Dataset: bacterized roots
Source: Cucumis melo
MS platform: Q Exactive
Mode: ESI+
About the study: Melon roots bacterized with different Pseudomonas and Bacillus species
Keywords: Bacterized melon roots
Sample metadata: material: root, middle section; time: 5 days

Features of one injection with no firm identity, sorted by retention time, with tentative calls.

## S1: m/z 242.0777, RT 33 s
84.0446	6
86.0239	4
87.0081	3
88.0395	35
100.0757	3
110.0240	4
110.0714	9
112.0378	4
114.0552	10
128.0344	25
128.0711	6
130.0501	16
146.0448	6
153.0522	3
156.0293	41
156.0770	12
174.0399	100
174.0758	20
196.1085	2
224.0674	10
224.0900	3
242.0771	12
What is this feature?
Ion C9H12N3O5+, likely [M+H]+ of C9H11N3O5; structure open. Class: Carboxylic acids and derivatives.
Annotated peaks: 84.0446 C4H6NO+ | 86.0239 C3H4NO2+ | 88.0395 C3H6NO2+ | 110.0714 C5H8N3+ | 114.0552 C5H8NO2+ | 128.0344 C5H6NO3+ | 128.0711 C6H10NO2+ | 130.0501 C5H8NO3+ | 146.0448 C5H8NO4+ (C4H4N2O lost) | 156.0293 C6H6NO4+ (C3H6N2O lost) | 156.0770 C6H10N3O2+ (C3H2O3 lost) | 174.0399 C6H8NO5+ (C3H4N2 lost) | 174.0758 C7H12NO4+ (C2N2O lost) | 224.0674 C9H10N3O4+ (H2O lost) | 242.0771 precursor

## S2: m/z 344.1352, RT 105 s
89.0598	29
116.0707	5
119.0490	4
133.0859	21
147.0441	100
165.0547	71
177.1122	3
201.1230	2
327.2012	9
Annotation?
[M+NH4]+ of C15H18O8; probably O=C(O)C=Cc1ccc(OC2OC(CO)C(O)C(O)C2O)cc1 or a near isomer.
Annotated peaks: 89.0598 C4H9O2+ | 133.0859 C6H13O3+ | 147.0441 C9H7O2+ | 165.0547 C9H9O3+
Possible structures for C15H18O8 [M+NH4]+ (probability): O=C(O)C=Cc1ccc(OC2OC(CO)C(O)C(O)C2O)cc1: 0.38 | O=C(C=Cc1ccccc1O)OC1OC(CO)C(O)C(O)C1O: 0.10 | Coumaroyl Hexoside, O=C(C=Cc1ccc(O)cc1)OC1OC(CO)C(O)C(O)C1O: 0.06 | other: 0.46

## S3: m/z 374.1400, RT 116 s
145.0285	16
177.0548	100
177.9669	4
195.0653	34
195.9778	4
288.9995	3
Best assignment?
Formula candidates: C23H20NO4+ (score 0.12, explains 76%). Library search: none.

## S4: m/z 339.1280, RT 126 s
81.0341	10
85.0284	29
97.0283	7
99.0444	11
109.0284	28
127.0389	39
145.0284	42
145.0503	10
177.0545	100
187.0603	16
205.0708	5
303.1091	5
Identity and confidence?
Tentative composition C13H23O10+. This scan alone may not settle the call.
Annotated peaks: 81.0341 C5H5O+ | 85.0284 C4H5O2+ | 97.0283 C5H5O2+ | 99.0444 C5H7O2+ | 109.0284 C6H5O2+ | 127.0389 C6H7O3+ | 145.0284 C9H5O2+ | 145.0503 C6H9O4+ | 177.0545 C10H9O3+ | 187.0603 C8H11O5+ | 205.0708 C8H13O6+

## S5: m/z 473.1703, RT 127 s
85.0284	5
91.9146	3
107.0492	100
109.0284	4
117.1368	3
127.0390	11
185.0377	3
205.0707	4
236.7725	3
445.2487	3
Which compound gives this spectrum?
Low-mass fragments fit 127.0390 C6H7O3+, 107.0492 C7H7O+, 85.0284 C4H5O2+. Formula candidates: C19H29N4O8S+ (score 0.13, explains 76%); C27H25N2O6+ (score 0.11, explains 70%). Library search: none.

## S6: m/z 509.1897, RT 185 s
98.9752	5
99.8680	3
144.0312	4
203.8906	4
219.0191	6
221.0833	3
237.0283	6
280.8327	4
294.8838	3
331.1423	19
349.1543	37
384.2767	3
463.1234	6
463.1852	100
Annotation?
Losses from the precursor: CH2O2 to 463.1852. No confident formula. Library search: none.

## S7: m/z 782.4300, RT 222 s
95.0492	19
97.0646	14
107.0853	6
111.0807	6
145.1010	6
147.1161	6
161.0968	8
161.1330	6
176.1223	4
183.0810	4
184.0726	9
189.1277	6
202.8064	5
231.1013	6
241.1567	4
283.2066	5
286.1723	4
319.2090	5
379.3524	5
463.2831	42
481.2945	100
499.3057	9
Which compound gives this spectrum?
Low-mass fragments fit 161.1330 C12H17+, 145.1010 C11H13+, 111.0807 C7H11O+, 107.0853 C8H11+, 97.0646 C6H9O+, 95.0492 C6H7O+. No confident formula. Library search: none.

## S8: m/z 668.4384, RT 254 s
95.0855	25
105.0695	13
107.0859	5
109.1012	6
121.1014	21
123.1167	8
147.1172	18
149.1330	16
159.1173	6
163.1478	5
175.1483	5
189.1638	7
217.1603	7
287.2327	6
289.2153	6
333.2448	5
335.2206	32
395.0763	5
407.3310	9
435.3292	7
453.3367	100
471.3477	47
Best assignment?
Ion C36H62NO10+, likely [M+NH4]+ of C36H58O10; structure open. Class: Prenol lipids.
Annotated peaks: 95.0855 C7H11+ | 105.0695 C8H9+ | 107.0859 C8H11+ | 109.1012 C8H13+ | 121.1014 C9H13+ | 123.1167 C9H15+ | 147.1172 C11H15+ | 149.1330 C11H17+ | 159.1173 C12H15+ | 163.1478 C12H19+ | 175.1483 C13H19+ | 189.1638 C14H21+ | 289.2153 C19H29O2+ | 335.2206 C20H31O4+ | 471.3477 C30H47O4+

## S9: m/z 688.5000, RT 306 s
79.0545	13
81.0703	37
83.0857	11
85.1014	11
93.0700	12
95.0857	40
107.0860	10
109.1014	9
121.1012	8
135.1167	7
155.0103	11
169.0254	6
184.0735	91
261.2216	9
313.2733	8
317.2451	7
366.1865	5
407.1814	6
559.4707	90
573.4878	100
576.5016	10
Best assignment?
Low-mass fragments fit 135.1167 C10H15+, 121.1012 C9H13+, 109.1014 C8H13+, 107.0860 C8H11+, 95.0857 C7H11+, 93.0700 C7H9+, 85.1014 C6H13+, 83.0857 C6H11+, 81.0703 C6H9+, 79.0545 C6H7+. No confident formula. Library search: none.

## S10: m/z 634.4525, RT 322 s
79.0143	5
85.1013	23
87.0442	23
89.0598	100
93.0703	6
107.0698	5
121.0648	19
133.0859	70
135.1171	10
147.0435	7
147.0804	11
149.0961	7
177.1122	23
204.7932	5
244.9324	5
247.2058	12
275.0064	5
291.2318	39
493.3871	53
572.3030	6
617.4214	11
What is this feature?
Tentatively Nonoxynol-9, CCCCCCCCCc1ccc(OCCOCCOCCOCCOCCOCCOCCOCCOCCO)cc1 (C33H60O10, [M+NH4]+). Class: Phenol ethers.
Annotated peaks: 85.1013 C6H13+ | 87.0442 C4H7O2+ | 89.0598 C4H9O2+ | 93.0703 C7H9+ | 107.0698 C4H11O3+ | 121.0648 C8H9O+ | 133.0859 C6H13O3+ | 135.1171 C10H15+ | 147.0435 C9H7O2+ | 147.0804 C10H11O+ | 149.0961 C10H13O+ | 177.1122 C8H17O4+ | 247.2058 C17H27O+ | 291.2318 C19H31O2+ | 493.3871 C30H53O5+
Possible structures for C33H60O10 [M+NH4]+ (probability): Nonoxynol-9, CCCCCCCCCc1ccc(OCCOCCOCCOCCOCCOCCOCCOCCOCCO)cc1: 0.60 | CCC(C)CCC(CC)c1ccc(OCCOCCOCCOCCOCCOCCOCCOCCOCCO)cc1: 0.06 | CCC(C)CC(C)(CC)c1ccc(OCCOCCOCCOCCOCCOCCOCCOCCOCCO)cc1: 0.05 | CCCCCCCCCc1ccccc1OCCOCCOCCOCCOCCOCCOCCOCCOCCO: 0.03 | other: 0.26
